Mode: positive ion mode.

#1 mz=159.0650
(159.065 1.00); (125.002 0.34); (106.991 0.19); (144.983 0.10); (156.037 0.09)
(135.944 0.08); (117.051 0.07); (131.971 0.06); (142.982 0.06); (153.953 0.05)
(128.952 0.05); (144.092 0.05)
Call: Composition C7H11O4+; not identified further. This scan alone may not settle the call. RT 147 s.

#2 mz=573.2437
(573.244 1.00) C29H37N2O10+ (precursor); (570.240 0.25); (176.073 0.17); (308.096 0.13) C11H18NO9+; (366.136 0.13) C14H24NO10+
(177.056 0.13); (571.278 0.12); (229.077 0.11) C16H9N2+; (310.087 0.10) C21H12NO2+; (249.060 0.10) C9H13O8+
(235.074 0.10) C16H11O2+; (345.242 0.10) C22H33O3+; (571.176 0.10); (218.088 0.09); (187.033 0.09) C6H7N2O5+
(463.138 0.09) C26H23O8+; (335.975 0.08); (571.652 0.08)
Call: Best ion formula, uncertain: C29H37N2O10+. This scan alone may not settle the call. Confidence 0.73. RT 148 s.

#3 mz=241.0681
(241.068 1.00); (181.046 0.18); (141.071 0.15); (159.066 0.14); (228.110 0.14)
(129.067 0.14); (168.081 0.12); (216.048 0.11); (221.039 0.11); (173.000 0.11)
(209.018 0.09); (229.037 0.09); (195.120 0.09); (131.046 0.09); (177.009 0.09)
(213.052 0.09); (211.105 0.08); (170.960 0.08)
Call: Best ion formula, uncertain: C9H14NaO6+. RT 148 s.

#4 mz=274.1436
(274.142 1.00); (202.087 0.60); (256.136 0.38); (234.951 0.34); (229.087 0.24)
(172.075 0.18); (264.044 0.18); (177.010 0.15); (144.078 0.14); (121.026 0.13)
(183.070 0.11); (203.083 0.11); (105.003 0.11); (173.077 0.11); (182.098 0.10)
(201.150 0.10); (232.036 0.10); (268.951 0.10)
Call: Best ion formula, uncertain: C16H20NO3+. RT 149 s.

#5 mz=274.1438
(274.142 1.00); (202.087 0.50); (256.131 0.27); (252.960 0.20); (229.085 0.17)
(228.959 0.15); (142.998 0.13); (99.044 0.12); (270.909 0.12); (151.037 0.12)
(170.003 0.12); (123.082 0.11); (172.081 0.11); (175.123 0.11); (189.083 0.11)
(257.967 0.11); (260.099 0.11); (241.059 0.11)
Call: Best ion formula, uncertain: C16H20NO3+. RT 150 s.

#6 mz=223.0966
(121.027 1.00) C7H5O2+; (223.095 0.63) C12H15O4+ (precursor); (200.001 0.07); (159.969 0.06); (190.034 0.06)
(122.030 0.05); (141.956 0.04); (204.093 0.04); (120.077 0.03); (120.957 0.03)
(181.988 0.03); (216.989 0.03); (162.062 0.03); (85.065 0.03); (182.989 0.03)
(176.981 0.03); (208.034 0.02); (139.036 0.02)
Call: Ion C12H15O4+, likely [M+H]+ of C12H14O4; structure open. Class: Benzene and substituted derivatives. This scan alone may not settle the call. Confidence 0.91. RT 151 s.

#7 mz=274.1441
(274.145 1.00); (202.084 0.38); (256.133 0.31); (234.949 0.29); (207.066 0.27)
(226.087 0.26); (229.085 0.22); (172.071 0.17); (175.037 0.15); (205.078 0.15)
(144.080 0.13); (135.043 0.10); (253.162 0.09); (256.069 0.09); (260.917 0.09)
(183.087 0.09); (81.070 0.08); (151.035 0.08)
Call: Best ion formula, uncertain: C16H20NO3+. RT 152 s.

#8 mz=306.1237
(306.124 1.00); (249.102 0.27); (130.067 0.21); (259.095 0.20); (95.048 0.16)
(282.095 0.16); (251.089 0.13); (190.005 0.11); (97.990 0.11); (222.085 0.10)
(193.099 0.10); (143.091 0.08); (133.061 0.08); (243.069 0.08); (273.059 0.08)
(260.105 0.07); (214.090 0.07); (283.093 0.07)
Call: Best ion formula, uncertain: C18H16N3O2+. This scan alone may not settle the call. RT 154 s.

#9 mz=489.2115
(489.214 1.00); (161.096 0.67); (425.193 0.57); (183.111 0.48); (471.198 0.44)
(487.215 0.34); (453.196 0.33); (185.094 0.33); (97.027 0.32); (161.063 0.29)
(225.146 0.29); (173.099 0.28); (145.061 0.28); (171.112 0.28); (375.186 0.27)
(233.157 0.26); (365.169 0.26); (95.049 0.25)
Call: Best ion formula, uncertain: C26H33O9+. This scan alone may not settle the call. Some main peaks are unassigned, so the spectrum may be mixed. RT 155 s.

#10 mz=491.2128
(225.148 1.00) C13H21O3+; (245.079 0.64) C14H13O4+; (207.137 0.32) C13H19O2+; (243.159 0.26) C13H23O4+; (226.155 0.23)
(175.041 0.16); (326.099 0.16); (249.059 0.14) C9H13O8+; (145.051 0.14); (179.141 0.14)
(246.083 0.13); (455.192 0.12) C22H31O10+ (2 H2O lost); (473.202 0.08) C22H33O11+ (H2O lost); (159.082 0.07); (291.159 0.07) C17H23O4+
(127.037 0.07); (147.082 0.07); (334.165 0.07)
Call: Best ion formula, uncertain: C22H35O12+. Confidence 0.82. RT 161 s.

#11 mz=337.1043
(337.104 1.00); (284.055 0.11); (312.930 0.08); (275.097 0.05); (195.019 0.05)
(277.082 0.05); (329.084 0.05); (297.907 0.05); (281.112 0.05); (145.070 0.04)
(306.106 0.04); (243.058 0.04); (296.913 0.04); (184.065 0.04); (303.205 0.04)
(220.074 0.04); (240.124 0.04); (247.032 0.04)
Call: Best ion formula, uncertain: C18H18NaO5+. This ion alone may not settle the call. RT 162 s.

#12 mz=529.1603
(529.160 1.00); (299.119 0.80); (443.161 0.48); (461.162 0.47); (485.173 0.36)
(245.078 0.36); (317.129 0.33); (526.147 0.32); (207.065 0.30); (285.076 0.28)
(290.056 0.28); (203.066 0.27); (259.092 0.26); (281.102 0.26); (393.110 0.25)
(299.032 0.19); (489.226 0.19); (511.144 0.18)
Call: Neutral losses: C3H2O3 to 443.161. RT 162 s.

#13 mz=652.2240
(224.106 1.00) C15H14NO+; (242.117 0.73) C15H16NO2+; (225.110 0.15); (490.170 0.14) C24H28NO10+; (243.121 0.10)
(105.034 0.09) C7H5O+; (491.172 0.05); (337.106 0.03)
Call: Best ion formula, uncertain: C30H38NO15+. Confidence 0.57. RT 162 s.

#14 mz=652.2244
(224.107 1.00) C15H14NO+; (242.117 0.45) C15H16NO2+; (225.110 0.14); (105.033 0.13) C7H5O+; (490.171 0.09) C24H28NO10+
(243.120 0.06); (491.168 0.03); (106.036 0.02); (163.083 0.02); (127.037 0.02)
Call: Best ion formula, uncertain: C30H38NO15+. Confidence 0.57. RT 163 s.

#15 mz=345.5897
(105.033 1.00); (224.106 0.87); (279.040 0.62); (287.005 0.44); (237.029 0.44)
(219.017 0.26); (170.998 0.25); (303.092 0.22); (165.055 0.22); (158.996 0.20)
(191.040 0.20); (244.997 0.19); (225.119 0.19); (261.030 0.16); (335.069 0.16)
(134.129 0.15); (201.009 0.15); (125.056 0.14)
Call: By mass alone: 134.129 C5H16N3O+. RT 164 s.

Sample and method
Organism: Citrus sinensis
Mass spectrometer: maXis 4G
Preparation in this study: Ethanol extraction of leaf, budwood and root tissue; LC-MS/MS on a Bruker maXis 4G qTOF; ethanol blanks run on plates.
Material: Roots
Genotype: rootstock Swingle
Disease rating: 3
Setting: orchard grove
Strain: Hamlin scion
Health: Sick
Extract: ethanol
Dataset: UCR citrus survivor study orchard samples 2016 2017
